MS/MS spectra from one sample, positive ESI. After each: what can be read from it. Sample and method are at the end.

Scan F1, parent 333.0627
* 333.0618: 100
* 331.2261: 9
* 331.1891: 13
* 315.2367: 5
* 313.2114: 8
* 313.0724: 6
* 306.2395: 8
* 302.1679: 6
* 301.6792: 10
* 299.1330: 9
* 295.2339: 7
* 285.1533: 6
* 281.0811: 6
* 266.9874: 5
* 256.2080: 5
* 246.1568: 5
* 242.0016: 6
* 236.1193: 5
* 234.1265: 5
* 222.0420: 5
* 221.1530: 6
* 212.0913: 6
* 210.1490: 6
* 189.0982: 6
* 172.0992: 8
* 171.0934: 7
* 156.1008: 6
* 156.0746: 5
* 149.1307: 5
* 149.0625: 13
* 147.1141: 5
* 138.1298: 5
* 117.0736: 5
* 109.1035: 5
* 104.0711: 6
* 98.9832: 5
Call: The ion is C12H14N4NaO4S+. Another ion of the same compound would help confirm this. Retention time: 192 s.

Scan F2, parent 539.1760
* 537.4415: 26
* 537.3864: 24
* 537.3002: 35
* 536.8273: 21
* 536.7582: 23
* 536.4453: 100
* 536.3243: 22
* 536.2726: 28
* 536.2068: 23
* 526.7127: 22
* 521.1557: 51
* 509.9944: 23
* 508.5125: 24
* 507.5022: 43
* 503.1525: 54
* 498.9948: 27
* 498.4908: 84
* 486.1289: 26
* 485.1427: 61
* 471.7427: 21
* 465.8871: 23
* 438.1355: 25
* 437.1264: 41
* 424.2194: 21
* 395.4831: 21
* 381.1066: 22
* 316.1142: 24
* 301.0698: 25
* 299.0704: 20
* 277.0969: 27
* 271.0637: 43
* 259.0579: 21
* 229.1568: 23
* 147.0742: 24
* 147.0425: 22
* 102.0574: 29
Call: Precursor loses 2 H2O to 503.1525, 3 H2O to 485.1427. Retention time: 193 s.

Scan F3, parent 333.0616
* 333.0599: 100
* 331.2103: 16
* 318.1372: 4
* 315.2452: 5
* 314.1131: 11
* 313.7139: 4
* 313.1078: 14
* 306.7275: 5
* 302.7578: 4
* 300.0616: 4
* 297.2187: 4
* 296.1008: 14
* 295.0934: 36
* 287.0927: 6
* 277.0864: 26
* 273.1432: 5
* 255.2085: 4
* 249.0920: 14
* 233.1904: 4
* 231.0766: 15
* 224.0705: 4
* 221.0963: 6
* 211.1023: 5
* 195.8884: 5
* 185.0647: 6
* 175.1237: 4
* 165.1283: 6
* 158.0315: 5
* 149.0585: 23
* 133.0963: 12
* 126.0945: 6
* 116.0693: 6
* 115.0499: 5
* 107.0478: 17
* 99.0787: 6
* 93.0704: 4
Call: Ion formula probably C12H14N4NaO4S+. Another ion of the same compound would help confirm this. Retention time: 195 s.

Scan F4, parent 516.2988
* 516.2957: 100 C26H46NO7S+ (precursor)
* 514.2913: 9
* 514.2365: 12
* 500.2945: 9
* 499.2957: 21
* 498.2929: 52
* 481.2807: 19
* 480.2766: 47 C26H42NO5S+ loss of 2 H2O
* 480.2105: 10
* 479.2628: 13
* 478.2577: 12
* 463.2664: 11
* 462.2649: 72 C26H40NO4S+ loss of 3 H2O
* 441.1273: 8
* 428.1880: 8 C21H32O7S+•
* 353.2537: 10 C17H37O7+ loss of C9H9NS
* 338.2578: 20 C24H34O+•
* 337.2494: 46 C24H33O+ loss of C2H13NO6S
* 319.2483: 30 C17H35O5+ loss of C9H11NO2S
* 295.2443: 24 C19H35S+
* 285.2581: 12
* 274.1046: 8 C15H16NO4+
* 227.1370: 9
* 225.1606: 8
* 208.0656: 47
* 205.1154: 9
* 201.1611: 10
* 201.1247: 14
* 196.0260: 16 C5H10NO5S+
* 185.1282: 20
* 183.0826: 9 C10H15OS+
* 159.1159: 24 C12H15+
* 157.1051: 8 C9H17S+
* 135.1147: 13
* 126.0207: 38 C2H8NO3S+
* 116.0695: 13 C5H10NO2+
Call: [M+H]+ of C26H45NO7S; a weak lead is Taurocholic acid, CC(CCC(=O)NCCS(=O)(=O)O)C1CCC2C3C(O)CC4CC(O)CCC4(C)C3CC(O)C12C or something close to it. Class: Steroids and steroid derivatives. (p = 0.55). Retention time: 197 s.
Possible structures for C26H45NO7S [M+H]+ (probability): 8% taurohyocholic acid, CC(CCC(=O)NCCS(=O)(=O)O)C1CCC2C3C(O)C(O)C4CC(O)CCC4(C)C3CCC12C; 7% CC(CCC(=O)NCCS(=O)(=O)O)C1CCC2C3(O)CCC4CC(O)CCC4(C)C3CC(O)C12C; 4% Taurocholic acid, CC(CCC(=O)NCCS(=O)(=O)O)C1CCC2C3C(O)CC4CC(O)CCC4(C)C3CC(O)C12C; 81% something else

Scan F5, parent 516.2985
* 516.3013: 77 C26H46NO7S+ (precursor)
* 514.2861: 35
* 514.2473: 22
* 514.1830: 18
* 513.2416: 18
* 499.2870: 39
* 498.2874: 66 C26H44NO6S+ loss of H2O
* 497.2579: 27
* 496.2720: 30
* 482.2810: 17
* 480.2802: 100
* 478.2621: 22
* 463.2764: 25 C26H41NO4S+•
* 462.2608: 35
* 353.2500: 23
* 337.2556: 53
* 336.1259: 16
* 321.1938: 16
* 319.2389: 29 C24H31+ loss of C2H15NO7S
* 296.2448: 16
* 275.0937: 19 C12H19O5S+
* 229.0819: 16
* 215.1813: 23 C13H27S+
* 208.0631: 26 C7H14NO4S+
* 199.1496: 18 C12H23S+
* 196.0286: 21
* 185.1343: 29 C11H21S+
* 183.1149: 21 C14H15+
* 171.1161: 16 C13H15+
* 166.0807: 25 C10H14S+•
* 159.0701: 22
* 137.0641: 15
* 129.1019: 18
* 126.0207: 51 C2H8NO3S+
* 120.0811: 35 C8H10N+
* 119.0861: 15 C9H11+
Call: The ion is C26H46NO7S+. Class: Steroids and steroid derivatives. (p = 0.96). Retention time: 198 s.

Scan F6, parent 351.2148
* 351.2114: 23 C20H31O5+ (precursor)
* 349.2449: 21
* 349.2102: 8
* 335.1754: 6
* 333.2087: 8
* 331.2435: 7
* 316.2013: 15 C20H28O3+•
* 315.1946: 100 C20H27O3+ loss of 2 H2O
* 313.2361: 7
* 307.2114: 6
* 306.1608: 6
* 297.1858: 28 C20H25O2+ loss of 3 H2O
* 277.2197: 9
* 269.1550: 6
* 265.9169: 7
* 253.1887: 7
* 233.1156: 9 C14H17O3+ loss of C6H14O2
* 229.1224: 17
* 227.1058: 8
* 213.1663: 16
* 202.0957: 6
* 183.0676: 10
* 165.1211: 6
* 161.1330: 14 C12H17+ loss of C8H14O5
* 159.1108: 10
* 143.0884: 7
* 139.0754: 6 C8H11O2+
* 133.1102: 6
* 125.0701: 8
* 123.1183: 6
* 119.0901: 6
* 114.0592: 6
* 107.0834: 7
* 95.0859: 6 C7H11+
* 81.0699: 8 C6H9+
* 81.0541: 6
Call: Likely formula C20H30O5 ([M+H]+, ion C20H31O5+). This scan alone may not settle the call. (p = 0.71). Retention time: 200 s.

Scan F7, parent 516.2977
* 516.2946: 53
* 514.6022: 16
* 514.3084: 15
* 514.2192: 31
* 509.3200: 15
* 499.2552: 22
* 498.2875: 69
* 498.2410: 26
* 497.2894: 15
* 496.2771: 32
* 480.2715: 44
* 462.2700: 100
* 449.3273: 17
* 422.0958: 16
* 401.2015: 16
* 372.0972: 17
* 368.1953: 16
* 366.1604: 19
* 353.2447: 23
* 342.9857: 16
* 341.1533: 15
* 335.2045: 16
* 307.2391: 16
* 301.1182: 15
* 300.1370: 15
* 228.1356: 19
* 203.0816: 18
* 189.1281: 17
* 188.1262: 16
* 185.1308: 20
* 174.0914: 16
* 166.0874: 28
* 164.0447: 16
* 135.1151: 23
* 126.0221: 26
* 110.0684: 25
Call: The ion is C26H46NO7S+. This scan alone may not settle the call. Retention time: 200 s.

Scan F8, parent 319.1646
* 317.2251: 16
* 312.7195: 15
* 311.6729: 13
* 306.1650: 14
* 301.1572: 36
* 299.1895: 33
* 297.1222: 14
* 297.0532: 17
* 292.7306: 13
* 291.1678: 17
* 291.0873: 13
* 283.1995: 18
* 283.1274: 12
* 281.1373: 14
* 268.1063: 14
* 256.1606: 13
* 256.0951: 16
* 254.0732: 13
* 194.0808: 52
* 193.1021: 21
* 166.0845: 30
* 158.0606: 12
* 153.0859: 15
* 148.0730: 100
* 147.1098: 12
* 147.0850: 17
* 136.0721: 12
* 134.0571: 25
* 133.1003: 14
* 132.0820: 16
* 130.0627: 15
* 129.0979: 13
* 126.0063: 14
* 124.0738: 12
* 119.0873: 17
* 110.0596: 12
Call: Ion formula probably C17H23N2O4+. This scan alone may not settle the call. Retention time: 201 s.

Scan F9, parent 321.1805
* 321.1795: 97 C17H25N2O4+ (precursor)
* 319.2228: 9
* 319.1873: 14
* 317.1658: 9
* 304.6809: 15
* 304.1688: 25
* 303.1725: 82
* 301.2106: 12
* 301.1736: 9
* 293.1898: 62
* 293.1437: 10
* 275.1739: 27 C16H23N2O2+ loss of CH2O2
* 261.1606: 22 C15H21N2O2+ loss of C2H4O2
* 259.1933: 10
* 249.0732: 9
* 233.1665: 13
* 225.1042: 10
* 219.1721: 10 C15H23O+ loss of C2H2N2O3
* 215.1207: 11
* 198.0918: 9
* 196.0998: 50
* 178.0841: 79 C10H12NO2+ loss of C7H13NO2
* 169.0998: 27 C13H13+ loss of C4H12N2O4
* 168.1021: 100 C9H14NO2+ loss of C8H11NO2
* 168.0728: 16
* 150.0905: 82 C9H12NO+ loss of C8H13NO3
* 148.0759: 13 C9H10NO+ loss of C8H15NO3
* 145.0336: 10
* 136.0767: 55
* 135.1117: 12 C5H15N2O2+ loss of C12H10O2
* 133.0626: 16
* 126.0915: 23 C7H12NO+ loss of C10H13NO3
* 123.0837: 10
* 122.0961: 11 C8H12N+ loss of C9H13NO4
* 120.0771: 19
* 108.0792: 55 C7H10N+
Call: Likely formula C17H24N2O4 ([M+H]+, ion C17H25N2O4+). (p = 0.88). Retention time: 202 s.

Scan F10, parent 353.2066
* 351.2145: 4
* 333.2270: 3
* 325.1266: 2
* 316.2021: 2
* 315.1979: 3
* 272.0669: 3
* 226.0492: 3
* 216.2428: 2
* 183.0843: 13
* 182.0804: 96 C9H12NO3+ loss of C9H17NO2
* 165.0748: 3
* 164.0704: 100 C9H10NO2+ loss of C9H19NO3
* 159.1145: 3
* 145.0250: 2
* 137.0810: 5
* 136.0758: 31 C8H10NO+
* 133.0674: 2
* 131.0867: 2
* 126.0929: 7
* 83.0826: 2
Call: Ion formula probably C18H29N2O5+. (p = 0.71). Retention time: 204 s.

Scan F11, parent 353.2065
* 353.2057: 7 C18H29N2O5+ (precursor)
* 351.2884: 2
* 351.1550: 2
* 333.2281: 4
* 257.1349: 2
* 183.0858: 10
* 182.0805: 100 C9H12NO3+ loss of C9H17NO2
* 182.0175: 2
* 165.0731: 8
* 164.0701: 100 C9H10NO2+ loss of C9H19NO3
* 161.0890: 2
* 137.0798: 4
* 136.0766: 16
* 126.0921: 3
* 83.0864: 7 C6H11+
* 79.0577: 2
Call: Ion formula probably C18H29N2O5+. (p = 0.71). Retention time: 205 s.

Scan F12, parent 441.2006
* 441.1991: 45 C24H29N2O6+ (precursor)
* 439.2336: 11
* 438.2879: 8
* 430.2173: 5
* 423.1876: 6 C24H27N2O5+ loss of H2O
* 398.1385: 10
* 396.1302: 4
* 394.3069: 5
* 383.1813: 5 C23H27O5+ loss of CH2N2O
* 341.2395: 5
* 334.1354: 6
* 317.0464: 5
* 316.0220: 5
* 307.1027: 4
* 305.2946: 5
* 273.1629: 7 C21H21+ loss of C3H8N2O6
* 266.1539: 4 C18H20NO+ loss of C6H9NO5
* 265.1548: 35 C14H21N2O3+ loss of C10H8O3
* 255.1562: 5 C14H23O4+ loss of C10H6N2O2
* 253.1060: 6 C13H17O5+ loss of C11H12N2O
* 240.1794: 4
* 227.1704: 5
* 218.0791: 5 C12H12NO3+
* 216.1601: 5 C11H22NO3+
* 213.1719: 5
* 212.1040: 5
* 178.9085: 5
* 178.0592: 23
* 177.0544: 100 C10H9O3+
* 175.1050: 4
* 169.0988: 6
* 161.0936: 8
* 145.0278: 35 C9H5O2+
* 118.0875: 5
* 99.0445: 5 C5H7O2+
* 86.0978: 6
Call: Likely Diferuloyl putrescine, COc1cc(C=CC(=O)NCCCCNC(=O)C=Cc2ccc(O)c(OC)c2)ccc1O or a close isomer (C24H28N2O6, [M+H]+). Class: Cinnamic acids and derivatives. (p = 0.75). Retention time: 205 s.
Possible structures for C24H28N2O6 [M+H]+ (probability): 42% Diferuloyl putrescine, COc1cc(C=CC(=O)NCCCCNC(=O)C=Cc2ccc(O)c(OC)c2)ccc1O; 10% COc1ccc(C=CC(=O)NCCCCNC(=O)C=Cc2ccc(OC)c(O)c2)cc1O; 48% something else

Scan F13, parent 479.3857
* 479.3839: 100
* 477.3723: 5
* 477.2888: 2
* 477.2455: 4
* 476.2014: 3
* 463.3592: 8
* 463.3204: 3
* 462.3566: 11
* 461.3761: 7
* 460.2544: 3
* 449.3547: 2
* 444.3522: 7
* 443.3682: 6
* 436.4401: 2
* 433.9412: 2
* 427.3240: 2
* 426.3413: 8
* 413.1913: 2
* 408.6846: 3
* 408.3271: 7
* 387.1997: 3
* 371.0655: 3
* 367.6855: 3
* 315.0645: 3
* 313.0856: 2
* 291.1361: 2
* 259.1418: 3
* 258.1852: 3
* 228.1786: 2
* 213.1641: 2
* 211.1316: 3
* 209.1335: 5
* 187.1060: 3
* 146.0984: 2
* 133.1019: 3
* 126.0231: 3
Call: Ion formula probably C28H51N2O4+. Retention time: 206 s.

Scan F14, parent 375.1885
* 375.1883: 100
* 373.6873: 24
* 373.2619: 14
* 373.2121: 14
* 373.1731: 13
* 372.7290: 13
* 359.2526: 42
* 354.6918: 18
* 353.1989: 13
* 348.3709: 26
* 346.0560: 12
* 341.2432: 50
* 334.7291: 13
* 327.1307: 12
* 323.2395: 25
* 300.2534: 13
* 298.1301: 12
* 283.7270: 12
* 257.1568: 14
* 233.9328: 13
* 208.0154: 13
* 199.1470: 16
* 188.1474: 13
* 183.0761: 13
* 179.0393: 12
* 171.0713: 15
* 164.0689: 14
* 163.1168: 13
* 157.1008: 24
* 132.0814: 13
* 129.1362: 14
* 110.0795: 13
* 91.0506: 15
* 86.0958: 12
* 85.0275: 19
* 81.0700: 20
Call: Ion formula probably C18H28N2NaO5+. Another ion of the same compound would help confirm this. Much of the strong signal is not assigned to this ion. Retention time: 209 s.

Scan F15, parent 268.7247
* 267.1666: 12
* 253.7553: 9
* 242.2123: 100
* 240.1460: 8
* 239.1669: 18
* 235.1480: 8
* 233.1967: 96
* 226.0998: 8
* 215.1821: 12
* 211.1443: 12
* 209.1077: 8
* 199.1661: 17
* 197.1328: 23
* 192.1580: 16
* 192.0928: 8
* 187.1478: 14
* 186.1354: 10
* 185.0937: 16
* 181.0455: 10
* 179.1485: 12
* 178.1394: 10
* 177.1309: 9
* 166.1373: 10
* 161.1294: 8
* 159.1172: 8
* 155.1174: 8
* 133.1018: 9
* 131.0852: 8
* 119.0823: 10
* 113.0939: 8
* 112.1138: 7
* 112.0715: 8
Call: Unassigned. Retention time: 211 s.

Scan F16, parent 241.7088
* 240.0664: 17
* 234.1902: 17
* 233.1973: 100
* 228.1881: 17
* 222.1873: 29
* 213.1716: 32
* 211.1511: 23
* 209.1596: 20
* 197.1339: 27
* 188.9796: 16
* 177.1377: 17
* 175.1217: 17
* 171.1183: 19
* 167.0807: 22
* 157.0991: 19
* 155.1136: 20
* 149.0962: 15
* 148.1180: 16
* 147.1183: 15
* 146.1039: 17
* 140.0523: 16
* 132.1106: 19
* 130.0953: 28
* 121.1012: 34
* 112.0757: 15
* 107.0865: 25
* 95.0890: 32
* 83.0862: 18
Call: Unknown. Retention time: 213 s.

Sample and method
Source: Mus musculus
Acquired on: maXis
Preparation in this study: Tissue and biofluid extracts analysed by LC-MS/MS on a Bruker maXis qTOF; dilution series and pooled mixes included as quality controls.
Material: feces
Data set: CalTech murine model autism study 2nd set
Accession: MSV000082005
